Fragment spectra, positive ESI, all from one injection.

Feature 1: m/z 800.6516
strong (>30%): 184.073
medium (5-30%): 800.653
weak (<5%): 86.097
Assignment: Likely formula C46H90NO7P ([M+H]+, ion C46H91NO7P+). Class: Glycerophospholipids. (p = 0.89). tR 714 s. CE 25.
Assigned peaks: 184.073: C5H15NO4P+; 800.653: precursor

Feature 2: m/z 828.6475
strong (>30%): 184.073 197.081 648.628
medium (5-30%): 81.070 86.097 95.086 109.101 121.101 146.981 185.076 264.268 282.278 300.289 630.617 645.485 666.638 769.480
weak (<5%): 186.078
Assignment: Tentative composition C47H91NO8P+. tR 710 s. CE 25.
Assigned peaks: 81.070: C6H9+; 86.097: C5H12N+; 95.086: C7H11+; 109.101: C8H13+; 121.101: C9H13+; 184.073: C5H15NO4P+; 197.081: C10H13O4+; 264.268: C18H34N+; 300.289: C18H38NO2+; 630.617: C42H80NO2+; 645.485: C36H70O7P+; 648.628: C42H82NO3+

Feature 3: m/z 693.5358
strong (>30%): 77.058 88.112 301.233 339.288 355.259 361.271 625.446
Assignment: Tentative composition C43H72NaO5+. What was isolated is the M+2 isotope of that ion. tR 710 s. CE 25.

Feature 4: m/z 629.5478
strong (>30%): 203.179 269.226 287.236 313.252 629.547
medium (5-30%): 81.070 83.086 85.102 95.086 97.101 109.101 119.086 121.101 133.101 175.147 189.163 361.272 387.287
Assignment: Low-mass fragments fit 133.101 C10H13+, 121.101 C9H13+, 119.086 C9H11+, 109.101 C8H13+, 97.101 C7H13+, 95.086 C7H11+, 85.102 C6H13+, 83.086 C6H11+, 81.070 C6H9+. No formula scored well. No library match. tR 712 s. CE 25.

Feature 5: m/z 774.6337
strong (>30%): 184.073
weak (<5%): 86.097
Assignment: Lipid PC O-36:1 (C44H88NO7P, [M+H]+); chains and positions are not fixed. This scan alone may not settle the call. (p = 0.91). tR 709 s. CE 25.
Assigned peaks: 184.073: C5H15NO4P+

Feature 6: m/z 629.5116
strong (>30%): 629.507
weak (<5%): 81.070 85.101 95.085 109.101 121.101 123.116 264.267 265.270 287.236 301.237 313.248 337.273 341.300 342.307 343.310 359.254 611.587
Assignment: Low-mass fragments fit 121.101 C9H13+, 95.085 C7H11+, 85.101 C6H13+, 81.070 C6H9+. No formula scored well. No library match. tR 707 s. CE 25.

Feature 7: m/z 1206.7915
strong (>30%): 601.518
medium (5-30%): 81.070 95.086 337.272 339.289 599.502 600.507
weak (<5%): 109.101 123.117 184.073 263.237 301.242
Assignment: Tentative composition C63H118NO16P2+. Some main peaks are unassigned, so the spectrum may be mixed. tR 713 s. CE 25.

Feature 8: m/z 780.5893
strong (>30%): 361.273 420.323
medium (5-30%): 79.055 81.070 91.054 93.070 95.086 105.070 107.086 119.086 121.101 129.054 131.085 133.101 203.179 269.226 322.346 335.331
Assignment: Composition C45H83NO7P+; not identified further. tR 711 s. CE 25.

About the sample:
Organism: Mus musculus
Instrument: Thermo Q Exactive Plus Orbitrap
Sample metadata: method: positive mode, reversed phase C18; genotype: wild type; treatment: 24 h fasting then N-acetylcysteine; time: 3 h NAC; material: liver; chromatography: Reversed phase; ACQUITY UPLC CSH C18 (100 x 2.1mm,1.7um)
Project: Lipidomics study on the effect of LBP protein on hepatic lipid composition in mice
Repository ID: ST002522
